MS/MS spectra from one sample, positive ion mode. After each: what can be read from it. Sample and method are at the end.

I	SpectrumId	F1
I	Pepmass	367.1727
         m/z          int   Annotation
    123.0415           86  C5H8NaO2+
    125.0228           21    C6H5O3+
    137.0574           18 C6H10NaO2+
    164.0758           22
    179.0658           32
    181.0818           33
    209.0782           45 C9H14NaO4+
    221.0797           18
    221.1174           22  C13H17O3+
    223.0949           42
    237.1096          100 C11H18NaO4+
    255.1199           23 C11H20NaO5+
    295.1536           18 C16H23O5+ (CH5NaO2 lost)
    311.1425           24
    365.1403           20
    365.1600           26
    365.1879           23
    367.1706           27 C17H28NaO7+ (precursor)
$$$$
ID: Best ion formula, uncertain: C17H28NaO7+. This spectrum alone may not be enough to confirm it. Confidence 0.68. tR 12.3 min.

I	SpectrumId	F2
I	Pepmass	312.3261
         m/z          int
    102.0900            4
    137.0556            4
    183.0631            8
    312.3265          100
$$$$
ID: Best ion formula, uncertain: C20H42NO+. tR 9.5 min.

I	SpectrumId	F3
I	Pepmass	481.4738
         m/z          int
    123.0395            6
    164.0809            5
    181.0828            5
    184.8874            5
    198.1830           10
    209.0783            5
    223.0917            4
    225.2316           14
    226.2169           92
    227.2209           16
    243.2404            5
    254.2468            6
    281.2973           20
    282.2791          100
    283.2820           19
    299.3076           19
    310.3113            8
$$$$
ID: Ranked ion formulas (unconfirmed): C30H61N2O2+ (score 0.40, explains 44%). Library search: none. tR 10.5 min.

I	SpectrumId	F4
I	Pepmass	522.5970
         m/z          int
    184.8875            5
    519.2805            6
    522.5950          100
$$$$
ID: Best ion formula, uncertain: C36H76N+. A better scan would help confirm this. tR 9.1 min.

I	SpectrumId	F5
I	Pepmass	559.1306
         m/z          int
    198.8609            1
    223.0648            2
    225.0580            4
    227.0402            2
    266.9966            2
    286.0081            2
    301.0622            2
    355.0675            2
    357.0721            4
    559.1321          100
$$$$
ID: Reads as siloxane background ion. A better scan would help confirm this. Confidence 0.93. tR 9.0 min.

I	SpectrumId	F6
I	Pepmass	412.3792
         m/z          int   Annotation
    102.0927           14
    123.0794            5    C8H11O+
    123.1185            7
    255.2340           68
    256.2362            6
    257.2448            5
    272.2578           13 C16H34NO2+
    312.2897          100 C19H38NO2+
    313.2952           17
    314.2960            8
    412.3770           39 C25H50NO3+ (precursor)
$$$$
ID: Ion C25H50NO3+, likely [M+H]+ of C25H49NO3; structure open. Class: Fatty Acyls. A better scan would help confirm this. Confidence 0.86. tR 7.1 min.
Chance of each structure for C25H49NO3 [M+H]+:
- CCCCCCCCCCCCCC(=O)OCCN1C(C)(C)CC(O)CC1(C)C (in silico), p=0.18
- other, p=0.82

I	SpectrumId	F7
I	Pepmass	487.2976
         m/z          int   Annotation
    263.0472           39 C13H12O4P+
    264.0477            6
    319.1093           66 C17H20O4P+
    320.1131           12
    375.1716          100 C21H28O4P+
    376.1739           20
    431.2358           10 C25H36O4P+ (C4H8 lost)
$$$$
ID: [M+H]+ of C29H43O4P; best candidate, uncertain: CC(C)(C)c1cc2c(c(C(C)(C)C)c1)OP(=O)(O)Oc1c(cc(C(C)(C)C)cc1C(C)(C)C)C2. Class: Organic phosphoric acids and derivatives. Confidence 0.53. tR 8.2 min.
Chance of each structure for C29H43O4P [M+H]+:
- CC(C)(C)c1cc2c(c(C(C)(C)C)c1)OP(=O)(O)Oc1c(cc(C(C)(C)C)cc1C(C)(C)C)C2, p=0.53
- CC(C)(C)c1ccc2c(C(C)(C)C)c1Cc1c(C(C)(C)C)ccc(c1C(C)(C)C)OP(=O)(O)O2, p=0.04
- COP1(=O)Oc2c(cc(C(C)(C)C)cc2C(C)(C)C)-c2cc(C(C)(C)C)cc(C(C)(C)C)c2O1, p=0.04
- CC(C)(C)c1cc2c(c(C(C)(C)C)c1)Cc1c(cc(C(C)(C)C)cc1C(C)(C)C)OP(=O)(O)O2, p=0.04
- other, p=0.35

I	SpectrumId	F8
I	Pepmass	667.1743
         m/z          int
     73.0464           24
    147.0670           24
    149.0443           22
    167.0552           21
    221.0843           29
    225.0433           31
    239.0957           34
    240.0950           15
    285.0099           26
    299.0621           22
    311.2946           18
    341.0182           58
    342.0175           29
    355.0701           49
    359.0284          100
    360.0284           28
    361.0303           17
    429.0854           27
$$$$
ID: Reads as siloxane background ion. Confidence 0.95. tR 10.1 min.

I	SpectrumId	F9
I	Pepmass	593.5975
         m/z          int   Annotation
    123.0409           12
    181.0808            8
    193.0869            5
    197.0784            6
    235.1330            9
    237.1102            7
    251.0911            5
    279.1208            5
    293.1374            6
    309.3269           23  C20H41N2+
    310.3111          100  C20H40NO+
    311.3123           19
    327.3360           27 C20H43N2O+
    328.3381            7
    591.3118            6
    591.3787            5
    591.4199            6
    593.6041            7 C38H77N2O2+ (precursor)
$$$$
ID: [M+H]+ of C38H76N2O2; a weak lead is CCCCCCCCCCCCCCCCCC(=O)NCCNC(=O)CCCCCCCCCCCCCCCCC or something close to it. A better scan would help confirm this. Confidence 0.61. tR 11.8 min.
Chance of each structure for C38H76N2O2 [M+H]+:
- CCCCCCCCCCCCCCCCCC(=O)NCCNC(=O)CCCCCCCCCCCCCCCCC, p=0.61
- CC(C)CCCCCCCCCCCCCCC(=O)NCCNC(=O)CCCCCCCCCCCCCCC(C)C, p=0.06
- other, p=0.33

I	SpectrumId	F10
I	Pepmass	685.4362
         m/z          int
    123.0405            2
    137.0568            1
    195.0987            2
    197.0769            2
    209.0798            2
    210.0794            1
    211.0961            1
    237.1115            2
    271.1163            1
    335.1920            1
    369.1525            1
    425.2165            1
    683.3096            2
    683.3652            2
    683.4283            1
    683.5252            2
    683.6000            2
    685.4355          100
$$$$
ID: Ion formula C42H63NaO4P+; adduct and structure open. Another ion of the same compound would help confirm this. tR 11.9 min.

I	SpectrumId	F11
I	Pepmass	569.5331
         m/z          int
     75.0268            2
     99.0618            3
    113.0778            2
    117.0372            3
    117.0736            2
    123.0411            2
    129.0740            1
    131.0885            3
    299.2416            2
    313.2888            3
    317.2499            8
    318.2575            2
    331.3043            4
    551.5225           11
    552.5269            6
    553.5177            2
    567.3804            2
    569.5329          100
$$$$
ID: Losses from the precursor: H2O to 551.5225. Ranked ion formulas (unconfirmed): C36H73O2S+ (score 0.14, explains 52%). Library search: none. tR 8.9 min.

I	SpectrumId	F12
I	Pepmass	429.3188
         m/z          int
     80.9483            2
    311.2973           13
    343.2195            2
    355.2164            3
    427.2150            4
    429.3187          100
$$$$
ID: Best ion formula, uncertain: C24H45O6+. A better scan would help confirm this. tR 7.9 min.

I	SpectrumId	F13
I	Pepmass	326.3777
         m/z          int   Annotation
    184.1977            3
    186.2207           29   C12H28N+
    326.3782          100 C22H48N+ (precursor)
$$$$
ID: [M]+ of C22H48N; a weak lead is Didecyl-dimethylammonium, CCCCCCCCCC[N+](C)(C)CCCCCCCCCC or something close to it. Class: Organonitrogen compounds. Confidence 0.57. tR 8.0 min.
Chance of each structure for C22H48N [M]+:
- Didecyl-dimethylammonium, CCCCCCCCCC[N+](C)(C)CCCCCCCCCC, p=0.57
- other, p=0.43

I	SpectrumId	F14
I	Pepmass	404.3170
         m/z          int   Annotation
     80.9473            7
    107.0504            5
    120.0803          100    C8H10N+
    121.0837           12
    164.1098            5
    166.0858           34  C9H12NO2+
    250.1796            6 C15H24NO2+
$$$$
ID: Likely Phe-C16:0, CCCCCCCCCCCCCCCC(=O)NC(Cc1ccccc1)C(=O)O or a close isomer (C25H41NO3, [M+H]+). Class: Carboxylic acids and derivatives. Confidence 0.86. tR 8.8 min.
Chance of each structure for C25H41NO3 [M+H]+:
- Phe-C16:0, CCCCCCCCCCCCCCCC(=O)NC(Cc1ccccc1)C(=O)O, p=0.86
- other, p=0.14

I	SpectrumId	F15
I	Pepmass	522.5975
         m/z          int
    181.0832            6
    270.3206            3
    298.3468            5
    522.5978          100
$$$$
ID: Ion formula C36H76N+; adduct and structure open. tR 9.6 min.

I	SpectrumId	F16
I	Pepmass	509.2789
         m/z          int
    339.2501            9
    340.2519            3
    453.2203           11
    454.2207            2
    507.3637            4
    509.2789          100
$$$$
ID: Ion formula C29H43NaO4P+; adduct and structure open. Another ion of the same compound would help confirm this. tR 8.2 min.

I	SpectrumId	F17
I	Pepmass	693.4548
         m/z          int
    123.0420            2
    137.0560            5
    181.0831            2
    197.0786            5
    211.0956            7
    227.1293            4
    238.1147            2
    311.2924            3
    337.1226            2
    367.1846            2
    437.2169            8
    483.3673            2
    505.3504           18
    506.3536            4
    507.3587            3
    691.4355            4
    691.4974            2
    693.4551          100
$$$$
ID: Ion formula C37H66NaO10+; adduct and structure open. A better scan would help confirm this. tR 9.5 min.

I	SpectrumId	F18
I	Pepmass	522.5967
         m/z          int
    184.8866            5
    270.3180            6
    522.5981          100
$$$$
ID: Best ion formula, uncertain: C36H76N+. A better scan would help confirm this. tR 9.2 min.

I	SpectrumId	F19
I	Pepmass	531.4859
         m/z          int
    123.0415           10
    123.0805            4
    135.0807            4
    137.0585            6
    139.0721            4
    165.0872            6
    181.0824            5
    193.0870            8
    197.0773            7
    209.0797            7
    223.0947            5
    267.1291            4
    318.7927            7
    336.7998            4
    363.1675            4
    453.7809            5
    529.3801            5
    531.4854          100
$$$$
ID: Ion formula C32H64N2NaO2+; adduct and structure open. Another ion of the same compound would help confirm this. tR 11.2 min.

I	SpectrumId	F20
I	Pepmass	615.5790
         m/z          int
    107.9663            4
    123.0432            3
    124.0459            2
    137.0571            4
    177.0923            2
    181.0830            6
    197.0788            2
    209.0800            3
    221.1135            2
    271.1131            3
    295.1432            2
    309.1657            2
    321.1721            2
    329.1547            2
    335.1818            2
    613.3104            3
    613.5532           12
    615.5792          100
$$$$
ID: Best ion formula, uncertain: C38H76N2NaO2+. Another ion of the same compound would help confirm this. tR 11.8 min.

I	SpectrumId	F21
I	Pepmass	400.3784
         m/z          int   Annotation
    311.2948          100 C20H39O2+ (C4H11NO lost)
    312.2991           15
    400.3784            6 C24H50NO3+ (precursor)
$$$$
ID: Best ion formula, uncertain: C24H50NO3+. Confidence 0.86. tR 8.3 min.
Chance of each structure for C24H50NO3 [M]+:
- 2-hydroxyethyl-dimethyl-(2-octadecanoyloxyethyl)azanium, CCCCCCCCCCCCCCCCCC(=O)OCC[N+](C)(C)CCO, p=0.45
- other, p=0.55

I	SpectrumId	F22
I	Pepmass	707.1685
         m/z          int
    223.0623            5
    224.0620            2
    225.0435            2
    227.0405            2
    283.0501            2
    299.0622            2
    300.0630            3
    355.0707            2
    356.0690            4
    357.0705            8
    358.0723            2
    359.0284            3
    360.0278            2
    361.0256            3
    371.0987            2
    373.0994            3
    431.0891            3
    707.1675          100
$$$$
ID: Reads as siloxane background ion. A better scan would help confirm this. Confidence 0.93. tR 10.1 min.

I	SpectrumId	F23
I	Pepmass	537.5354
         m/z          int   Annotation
    281.2956           14  C18H37N2+
    282.2796          100  C18H36NO+
    283.2827           20
    299.3060           19 C18H39N2O+
    300.3081            5
    537.5348            3 C34H69N2O2+ (precursor)
$$$$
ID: [M+H]+ of C34H68N2O2; a weak lead is N-[2-(hexadecanoylamino)ethyl]hexadecanamide, CCCCCCCCCCCCCCCC(=O)NCCNC(=O)CCCCCCCCCCCCCCC or something close to it. Class: Fatty Acyls. Confidence 0.68. tR 11.9 min.
Chance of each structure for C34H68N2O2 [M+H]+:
- N-[2-(hexadecanoylamino)ethyl]hexadecanamide, CCCCCCCCCCCCCCCC(=O)NCCNC(=O)CCCCCCCCCCCCCCC, p=0.68
- other, p=0.32

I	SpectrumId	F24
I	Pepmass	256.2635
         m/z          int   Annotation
     71.0838            3
     80.9479            3
     83.0854            3     C6H11+
     88.0749           17   C4H10NO+
    102.0920            9   C5H12NO+
    116.1069            9   C6H14NO+
    117.1133            2
    144.1375            2   C8H18NO+
    158.1527            5 C9H20NO+ (C7H14 lost)
    186.1843            3 C11H24NO+ (C5H10 lost)
    256.2637          100 C16H34NO+ (precursor)
$$$$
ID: Likely Palmitamide, CCCCCCCCCCCCCCCC(N)=O or a close isomer (C16H33NO, [M+H]+). Class: Fatty Acyls. Confidence 0.73. tR 8.3 min.
Chance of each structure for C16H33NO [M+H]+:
- Palmitamide, CCCCCCCCCCCCCCCC(N)=O, p=0.73
- other, p=0.27

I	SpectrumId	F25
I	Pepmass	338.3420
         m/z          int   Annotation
     69.0702           39      C5H9+
     83.0854           81     C6H11+
     93.0698           56      C7H9+
     95.0852           67     C7H11+
     97.0643           43     C6H9O+
     97.1008          100     C7H13+
    100.0760           66   C5H10NO+
    107.0855           50     C8H11+
    109.1007           50     C8H13+
    111.0804           49    C7H11O+
    114.0907           48   C6H12NO+
    121.1012           64     C9H13+
    125.0958           43    C8H13O+
    135.1165           76    C10H15+
    149.1324           63    C11H17+
    163.1475           41    C12H19+
    303.3042           45 C22H39+ (H2O + NH3 lost)
    338.3417           71 C22H44NO+ (precursor)
$$$$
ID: Ion C22H44NO+, likely [M+H]+ of C22H43NO; structure open. Class: Fatty Acyls. Confidence 0.97. tR 9.7 min.

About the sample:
Organism or sample type: Homo sapiens
MS platform: maXis
Preparation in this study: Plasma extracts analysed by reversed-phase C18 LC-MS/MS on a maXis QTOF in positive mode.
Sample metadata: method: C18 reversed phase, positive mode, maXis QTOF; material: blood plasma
Data set: ONR - Human-Plasma - QTOF
